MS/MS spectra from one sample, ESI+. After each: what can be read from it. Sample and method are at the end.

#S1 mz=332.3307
91.0547 <78> [C7H7+], 119.0857 <999> [C9H11+], 212.2371 <129> [C14H30N+], 332.3311 <482> [C23H42N+ precursor]
What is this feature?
[M]+ of C23H42N; probably dodecyl-[(4-ethylphenyl)methyl]-dimethylazanium, CCCCCCCCCCCC[N+](C)(C)Cc1ccc(CC)cc1 or a near isomer. Likely class: Benzene and substituted derivatives. Confidence 0.72. Retention time: 10.8 min.
Possible structures for C23H42N [M]+ (probability): dodecyl-[(4-ethylphenyl)methyl]-dimethylazanium, CCCCCCCCCCCC[N+](C)(C)Cc1ccc(CC)cc1: 72%; none of these: 28%

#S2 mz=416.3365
81.0704 <762> [C6H9+], 83.0861 <376> [C6H11+], 95.0860 <929> [C7H11+], 107.0859 <361> [C8H11+], 109.1015 <738> [C8H13+], 121.1013 <510> [C9H13+], 123.1170 <444> [C9H15+], 133.1012 <316>, 135.1168 <338> [C10H15+], 303.2677 <380>, 321.2782 <570>, 331.2626 <889>, 335.2946 <390> [C22H39O2+ (CH7NO3 lost)], 349.2736 <999>
Best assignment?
Ion C23H46NO5+, likely [M+NH4]+ of C23H42O5; structure open. Confidence 0.97. Retention time: 10.8 min.

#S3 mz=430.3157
81.0705 <361> [C6H9+], 95.0860 <431> [C7H11+], 107.0859 <181> [C8H11+], 109.1015 <306> [C8H13+], 121.1013 <215> [C9H13+], 123.1169 <216> [C9H15+], 135.1168 <183> [C10H15+], 289.2162 <273>, 303.2317 <330>, 321.2431 <210> [C20H33O3+], 331.2266 <999>, 345.2784 <239>, 349.2379 <222> [C21H33O4+ (C2H11NO2 lost)], 363.2525 <594>
What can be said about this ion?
Ion C23H44NO6+, likely [M+NH4]+ of C23H40O6; structure open. Confidence 0.95. Retention time: 10.8 min.

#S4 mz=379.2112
81.0704 <163> [C6H9+], 85.1018 <999> [C6H13+], 87.0446 <741> [C4H7O2+], 93.0703 <86> [C7H9+], 95.0860 <199> [C7H11+], 107.0860 <109> [C8H11+], 109.1016 <153> [C8H13+], 121.1014 <113> [C9H13+], 123.1170 <75> [C9H15+], 133.1013 <84>, 135.1170 <88> [C10H15+], 149.0234 <450> [C8H5O3+], 329.2467 <97>, 347.2576 <191>
Identity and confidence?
Ion C21H31O6+, likely [M+H]+ of C21H30O6; structure open. Confidence 0.75. Retention time: 10.8 min.

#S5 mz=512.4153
85.1017 <168> [C6H13+], 87.0446 <35>, 89.0602 <999> [C4H9O2+], 97.1016 <47> [C7H13+], 111.1172 <36>, 117.0913 <56> [C6H13O2+], 133.0860 <575>, 177.1122 <147> [C8H17O4+], 257.2474 <72> [C16H33O2+], 301.2734 <49>, 327.2011 <89>, 495.3889 <131>
Annotation?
[M+NH4]+ of C26H54O8; probably Dodecylheptaglycol, CCCCCCCCCCCCOCCOCCOCCOCCOCCOCCOCCO or a near isomer. Likely class: Organooxygen compounds. Confidence 0.70. Retention time: 10.9 min.
Possible structures for C26H54O8 [M+NH4]+ (probability): Dodecylheptaglycol, CCCCCCCCCCCCOCCOCCOCCOCCOCCOCCOCCO: 70%; none of these: 30%

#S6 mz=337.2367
85.1016 <147> [C6H13+], 86.1050 <66>, 89.0601 <999>, 90.0634 <281>, 107.0705 <48> [C4H11O3+], 133.0858 <267>, 134.0892 <131>, 151.0963 <599> [C6H15O4+], 152.0997 <295>, 221.1533 <141> [C14H21O2+], 320.2872 <258>
What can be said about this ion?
Ion C20H33O4+, likely [M+H]+ of C20H32O4; structure open. Confidence 0.84. Retention time: 10.9 min.

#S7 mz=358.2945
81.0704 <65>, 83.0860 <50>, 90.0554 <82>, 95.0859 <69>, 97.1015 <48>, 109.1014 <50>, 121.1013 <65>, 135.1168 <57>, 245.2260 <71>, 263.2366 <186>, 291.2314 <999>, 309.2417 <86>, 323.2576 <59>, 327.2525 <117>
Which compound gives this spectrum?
The ion is C20H40NO4+. Retention time: 10.9 min.

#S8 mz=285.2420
81.0704 <584> [C6H9+], 83.0861 <450> [C6H11+], 85.1017 <289> [C6H13+], 95.0860 <774> [C7H11+], 97.1016 <518> [C7H13+], 109.1015 <718> [C8H13+], 111.1171 <277> [C8H15+], 113.0963 <268> [C7H13O+], 121.1013 <250> [C9H13+], 123.1169 <351> [C9H15+], 135.1168 <266> [C10H15+], 217.1949 <492> [C16H25+ (CH8O3 lost)], 235.2055 <290> [C16H27O+ (CH6O2 lost)], 271.2265 <999>
What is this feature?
Ion C17H33O3+, likely [M+H]+ of C17H32O3; structure open. Confidence 0.89. Retention time: 10.9 min.
Possible structures for C17H32O3 [M+H]+ (probability): methyl 12-oxohexadecanoate, CCCCC(=O)CCCCCCCCCCC(=O)OC: 10%; methyl 11-oxohexadecanoate, CCCCCC(=O)CCCCCCCCCC(=O)OC: 3%; none of these: 87%

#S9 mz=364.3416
81.0705 <202> [C6H9+], 85.1017 <220> [C6H13+], 87.0448 <191> [C4H7O2+], 89.0603 <999>, 90.0635 <214>, 95.0859 <268> [C7H11+], 103.0393 <208> [C4H7O3+], 109.1012 <160> [C8H13+], 133.0858 <239>, 143.1066 <399> [C8H15O2+], 151.0968 <243> [C6H15O4+], 251.0473 <242>, 252.0497 <326>, 262.1882 <277>
What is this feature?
Ion C20H46NO4+, likely [M+NH4]+ of C20H42O4; structure open. Likely class: Organooxygen compounds. This scan alone may not settle the call. Confidence 0.81. Retention time: 10.9 min.
Possible structures for C20H42O4 [M+NH4]+ (probability): 2-[2-(2-tetradecoxyethoxy)ethoxy]ethanol, CCCCCCCCCCCCCCOCCOCCOCCO: 8%; CCCCCCCCCCCCOCCOCC(C)OCC(C)O (in silico): 5%; none of these: 87%

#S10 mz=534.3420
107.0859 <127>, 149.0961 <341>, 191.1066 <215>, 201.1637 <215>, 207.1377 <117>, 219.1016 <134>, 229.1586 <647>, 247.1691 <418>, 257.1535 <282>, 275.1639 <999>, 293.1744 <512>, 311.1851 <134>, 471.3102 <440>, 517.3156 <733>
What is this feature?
Ion C30H48NO7+, likely [M+NH4]+ of C30H44O7; structure open. Retention time: 11.0 min.

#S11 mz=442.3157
81.0705 <141> [C6H9+], 85.1017 <97> [C6H13+], 95.0860 <176> [C7H11+], 109.1015 <148> [C8H13+], 117.0548 <999> [C5H9O3+], 121.0650 <141> [C8H9O+], 121.1013 <106> [C9H13+], 135.1168 <95> [C10H15+], 165.0910 <152> [C10H13O2+], 299.1486 <125>, 347.2944 <118> [C23H39O2+ (CH5NO4 lost)], 357.2787 <142>, 375.2894 <425>, 393.3006 <127>
Identity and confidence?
[M+NH4]+ of C24H40O6; a weak lead is CCCCCCCCCc1ccc(OCCOCCOCCOCC(=O)OC)cc1 or something close to it. Confidence 0.50. Retention time: 11.0 min.
Possible structures for C24H40O6 [M+NH4]+ (probability): CCCCCCCCCc1ccc(OCCOCCOCCOCC(=O)OC)cc1: 16%; none of these: 84%

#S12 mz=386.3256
81.0705 <314> [C6H9+], 83.0861 <146> [C6H11+], 95.0859 <434> [C7H11+], 97.1016 <127> [C7H13+], 107.0858 <143> [C8H11+], 109.1015 <253> [C8H13+], 121.1013 <180> [C9H13+], 123.1170 <179> [C9H15+], 135.1168 <194> [C10H15+], 149.1324 <133> [C11H17+], 301.2526 <157> [C21H33O+ (CH11NO3 lost)], 309.2784 <213>, 319.2627 <898>, 337.2733 <999>
What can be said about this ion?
Ion C22H44NO4+, likely [M+NH4]+ of C22H40O4; structure open. Likely class: Fatty Acyls. Confidence 0.97. Retention time: 11.0 min.

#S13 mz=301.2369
81.0704 <319> [C6H9+], 83.0861 <195> [C6H11+], 93.0703 <161> [C7H9+], 95.0860 <467> [C7H11+], 97.1016 <151> [C7H13+], 107.0859 <200> [C8H11+], 109.1015 <385> [C8H13+], 121.1013 <421> [C9H13+], 135.1169 <471> [C10H15+], 149.1324 <160> [C11H17+], 191.1793 <705> [C14H23+], 201.1636 <210> [C15H21+], 209.1899 <476> [C14H25O+ (C3H8O3 lost)], 287.2214 <999>
What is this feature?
Ion C17H33O4+, likely [M+H]+ of C17H32O4; structure open. Likely class: Fatty Acyls. Confidence 0.99. Retention time: 11.0 min.
Possible structures for C17H32O4 [M+H]+ (probability): Dimethyl Pentadecanedioate, COC(=O)CCCCCCCCCCCCCC(=O)OC: 15%; none of these: 85%

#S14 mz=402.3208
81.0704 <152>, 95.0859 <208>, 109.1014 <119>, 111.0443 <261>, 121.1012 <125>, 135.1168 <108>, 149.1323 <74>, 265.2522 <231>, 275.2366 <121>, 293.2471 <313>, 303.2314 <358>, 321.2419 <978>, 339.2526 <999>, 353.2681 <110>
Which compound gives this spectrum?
Ion C22H44NO5+, likely [M+NH4]+ of C22H40O5; structure open. Retention time: 11.1 min.

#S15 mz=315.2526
81.0705 <464> [C6H9+], 83.0861 <298> [C6H11+], 93.0704 <191> [C7H9+], 95.0860 <527> [C7H11+], 97.1016 <228> [C7H13+], 107.0859 <207> [C8H11+], 109.1015 <419> [C8H13+], 121.1014 <414> [C9H13+], 123.1170 <310> [C9H15+], 135.1169 <480> [C10H15+], 149.1324 <330> [C11H17+], 205.1951 <660> [C15H25+], 223.2055 <506> [C15H27O+ (C3H8O3 lost)], 301.2372 <999>
Which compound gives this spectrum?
Ion C18H35O4+, likely [M+H]+ of C18H34O4; structure open. Confidence 0.99. Retention time: 11.1 min.

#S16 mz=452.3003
81.0704 <40>, 83.0860 <74> [C6H11+], 85.1017 <58> [C6H13+], 89.0602 <77>, 95.0858 <30>, 97.1016 <211> [C7H13+], 107.0857 <39>, 125.0963 <296> [C8H13O+], 129.0911 <54> [C7H13O2+], 133.0861 <40>, 143.1067 <42> [C8H15O2+], 149.0233 <999> [C8H5O3+], 157.1223 <290> [C9H17O2+], 167.0338 <43> [C8H7O4+]
Annotation?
Ion C25H42NO6+, likely [M+NH4]+ of C25H38O6; structure open. Confidence 0.85. Retention time: 11.2 min.

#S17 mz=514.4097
81.0705 <441> [C6H9+], 93.0704 <281> [C7H9+], 95.0859 <596> [C7H11+], 107.0860 <271> [C8H11+], 109.1015 <449> [C8H13+], 121.1015 <391> [C9H13+], 123.1169 <273> [C9H15+], 135.1169 <327> [C10H15+], 335.2213 <253>, 387.3262 <353> [C26H43O2+], 397.3109 <266> [C27H41O2+], 415.3209 <640> [C27H43O3+ (C2H13NO3 lost)], 433.3311 <999>, 447.3462 <422>
What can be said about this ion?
Ion C29H56NO6+, likely [M+NH4]+ of C29H52O6; structure open. Confidence 0.99. Retention time: 11.2 min.

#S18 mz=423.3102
81.0705 <126> [C6H9+], 95.0860 <174> [C7H11+], 107.0858 <81> [C8H11+], 109.1015 <135> [C8H13+], 121.1013 <107> [C9H13+], 133.1011 <78>, 135.1168 <84> [C10H15+], 137.0960 <228> [C9H13O+], 153.0546 <103> [C8H9O3+], 209.1171 <966> [C12H17O3+], 237.1119 <999> [C13H17O4+], 255.1222 <123>, 293.1747 <119> [C17H25O4+], 423.3073 <121> [C25H43O5+ precursor]
Best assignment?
Ion C25H43O5+, likely [M+H]+ of C25H42O5; structure open. Confidence 0.74. Retention time: 11.3 min.

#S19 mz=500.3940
81.0705 <309> [C6H9+], 95.0859 <339> [C7H11+], 107.0860 <158> [C8H11+], 109.1015 <277> [C8H13+], 121.1015 <222> [C9H13+], 135.1169 <173> [C10H15+], 149.1326 <164> [C11H17+], 303.1960 <160>, 373.3102 <220> [C25H41O2+], 383.2935 <182>, 391.3210 <270> [C25H43O3+], 401.3045 <492>, 419.3152 <999>, 433.3296 <382>
Best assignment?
Ion C28H54NO6+, likely [M+NH4]+ of C28H50O6; structure open. Confidence 1.00. Retention time: 11.3 min.

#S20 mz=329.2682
81.0704 <564> [C6H9+], 83.0861 <314> [C6H11+], 95.0860 <583> [C7H11+], 97.1016 <296> [C7H13+], 107.0858 <196> [C8H11+], 109.1015 <371> [C8H13+], 121.1013 <439> [C9H13+], 123.1170 <274> [C9H15+], 135.1168 <435> [C10H15+], 149.1324 <303> [C11H17+], 219.2106 <582> [C16H27+], 237.2211 <482> [C16H29O+ (C3H8O3 lost)], 265.2160 <230> [C17H29O2+ (C2H8O2 lost)], 315.2528 <999>
Which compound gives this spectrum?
Ion C19H37O4+, likely [M+H]+ of C19H36O4; structure open. Confidence 0.99. Retention time: 11.3 min.

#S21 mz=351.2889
81.0705 <217> [C6H9+], 83.0861 <120> [C6H11+], 95.0860 <299> [C7H11+], 97.1017 <104> [C7H13+], 107.0858 <110> [C8H11+], 109.1015 <265> [C8H13+], 121.1013 <147> [C9H13+], 123.1169 <130> [C9H15+], 133.1013 <103>, 135.1169 <134> [C10H15+], 175.1482 <115> [C13H19+], 221.1537 <130> [C14H21O2+], 291.2679 <339>, 319.2628 <999>
What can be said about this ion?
The ion is C22H39O3+. Confidence 1.00. Retention time: 11.3 min.

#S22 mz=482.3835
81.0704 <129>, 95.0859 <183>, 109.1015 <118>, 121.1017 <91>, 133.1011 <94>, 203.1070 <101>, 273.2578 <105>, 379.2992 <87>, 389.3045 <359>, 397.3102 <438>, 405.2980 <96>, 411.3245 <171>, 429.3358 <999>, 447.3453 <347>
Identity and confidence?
Ion C28H52NO5+, likely [M+NH4]+ of C28H48O5; structure open. Retention time: 11.3 min.

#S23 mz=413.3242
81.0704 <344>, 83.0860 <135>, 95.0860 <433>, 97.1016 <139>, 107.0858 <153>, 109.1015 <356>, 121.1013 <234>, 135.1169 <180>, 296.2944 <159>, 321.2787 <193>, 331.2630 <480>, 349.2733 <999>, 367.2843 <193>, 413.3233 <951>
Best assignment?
Neutral losses: C2H6O to 367.2843. Low-mass fragments fit 135.1169 C10H15+, 121.1013 C9H13+, 109.1015 C8H13+, 107.0858 C8H11+, 97.1016 C7H13+, 95.0860 C7H11+, 83.0860 C6H11+, 81.0704 C6H9+. Retention time: 11.3 min.

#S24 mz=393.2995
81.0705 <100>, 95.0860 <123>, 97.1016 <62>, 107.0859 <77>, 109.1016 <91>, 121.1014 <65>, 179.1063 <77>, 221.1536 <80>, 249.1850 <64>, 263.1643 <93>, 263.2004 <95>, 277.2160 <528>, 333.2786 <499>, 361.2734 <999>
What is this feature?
The ion is C24H41O4+. Retention time: 11.3 min.

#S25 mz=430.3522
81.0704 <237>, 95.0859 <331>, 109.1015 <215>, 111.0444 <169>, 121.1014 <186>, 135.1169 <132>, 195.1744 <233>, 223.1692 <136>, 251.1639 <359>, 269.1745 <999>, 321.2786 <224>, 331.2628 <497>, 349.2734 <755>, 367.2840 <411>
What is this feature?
Ion C24H48NO5+, likely [M+NH4]+ of C24H44O5; structure open. Retention time: 11.4 min.

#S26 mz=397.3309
81.0705 <224> [C6H9+], 83.0861 <172> [C6H11+], 95.0860 <303> [C7H11+], 97.1016 <209> [C7H13+], 107.0859 <153> [C8H11+], 109.1015 <201> [C8H13+], 121.1013 <196> [C9H13+], 123.1171 <149> [C9H15+], 133.1013 <128>, 135.1168 <162> [C10H15+], 149.1325 <160> [C11H17+], 249.1848 <145>, 319.2994 <176>, 347.2943 <999>
Best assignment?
The ion is C24H45O4+. Likely class: Fatty Acyls. Confidence 0.99. Retention time: 11.4 min.

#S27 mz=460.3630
81.0705 <506> [C6H9+], 83.0861 <409> [C6H11+], 93.0704 <321> [C7H9+], 95.0860 <560> [C7H11+], 97.1016 <624> [C7H13+], 107.0859 <465> [C8H11+], 109.1016 <372> [C8H13+], 121.1013 <554> [C9H13+], 125.0962 <756> [C8H13O+], 135.1169 <506> [C10H15+], 203.1278 <999> [C10H19O4+], 287.2210 <402>, 361.3096 <445>, 393.3364 <466>
Identity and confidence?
Ion C25H50NO6+, likely [M+NH4]+ of C25H46O6; structure open. Confidence 0.88. Retention time: 11.4 min.

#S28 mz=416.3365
81.0704 <643> [C6H9+], 95.0860 <759> [C7H11+], 97.1017 <245> [C7H13+], 107.0860 <264> [C8H11+], 109.1015 <503> [C8H13+], 121.1013 <300> [C9H13+], 123.1170 <325> [C9H15+], 135.1169 <285> [C10H15+], 289.2526 <274> [C20H33O+], 307.2634 <391> [C20H35O2+], 317.2475 <802> [C21H33O2+ (C2H13NO3 lost)], 335.2579 <999>, 335.2948 <288> [C22H39O2+ (CH7NO3 lost)], 353.2682 <546>
What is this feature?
Ion C23H46NO5+, likely [M+NH4]+ of C23H42O5; structure open. Confidence 0.95. Retention time: 11.4 min.

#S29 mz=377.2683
81.0704 <95> [C6H9+], 85.0653 <118> [C5H9O+], 93.0703 <102> [C7H9+], 95.0860 <125> [C7H11+], 97.0652 <79> [C6H9O+], 107.0860 <85> [C8H11+], 135.1169 <257> [C10H15+], 153.1274 <126> [C10H17O+], 191.1065 <362> [C12H15O2+], 203.1428 <66> [C14H19O+], 231.1588 <165> [C12H23O4+], 261.1848 <999> [C17H25O2+], 345.2421 <348>, 377.2660 <121> [C23H37O4+ precursor]
What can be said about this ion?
Ion C23H37O4+, likely [M+H]+ of C23H36O4; structure open. Confidence 0.89. Retention time: 11.4 min.

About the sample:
Source given for the study: environmental samples
Acquired on: Q Exactive
Preparation in this study: Seawater spiked with xenobiotics, stored at pH 2 or pH 7 for 20 h, solid phase extraction on PPL resin, LC-MS on Q Exactive.
Sample: time: 20 h; treatment: xenobiotic mix spike; storage ph: 2; material: seawater extracted on PPL resin; setting: coastal seawater pier; dose: 0 ng
Dataset: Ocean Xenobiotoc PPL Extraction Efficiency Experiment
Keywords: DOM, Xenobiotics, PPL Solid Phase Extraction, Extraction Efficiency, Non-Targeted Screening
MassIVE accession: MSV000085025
